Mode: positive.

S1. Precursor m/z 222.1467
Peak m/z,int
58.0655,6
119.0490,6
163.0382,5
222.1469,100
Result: Best ion formula, uncertain: C11H21NNaO2+. This ion alone may not settle the call. Eluted at 223 s.

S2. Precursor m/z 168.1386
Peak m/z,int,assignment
57.0704,25,C4H9+
69.0702,3,
84.9598,5,
95.0491,2,
112.0758,100,C6H10NO+ (loss of C4H8)
168.1385,49,precursor
Result: Ion C10H18NO+, likely [M+H]+ of C10H17NO; structure open. (p = 0.87). Eluted at 240 s.

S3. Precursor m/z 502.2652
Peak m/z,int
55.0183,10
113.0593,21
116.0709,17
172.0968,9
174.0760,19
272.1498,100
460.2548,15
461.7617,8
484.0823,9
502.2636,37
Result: Losses from the precursor: C2H2O to 460.2548. Ranked ion formulas (unconfirmed): C24H40NO10+ (75% of fragment height); C25H44NO5S2+ (75% of fragment height). If C24H40NO10+: main product ions: 460.2548 C22H38NO9+, 272.1498 C13H22NO5+, 174.0760 C7H12NO4+, 172.0968 C8H14NO3+, 113.0593 C6H9O2+, 55.0183 C3H3O+. Eluted at 243 s.

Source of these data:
Source given for the study: environmental samples
Mass spectrometer: Q Exactive
Preparation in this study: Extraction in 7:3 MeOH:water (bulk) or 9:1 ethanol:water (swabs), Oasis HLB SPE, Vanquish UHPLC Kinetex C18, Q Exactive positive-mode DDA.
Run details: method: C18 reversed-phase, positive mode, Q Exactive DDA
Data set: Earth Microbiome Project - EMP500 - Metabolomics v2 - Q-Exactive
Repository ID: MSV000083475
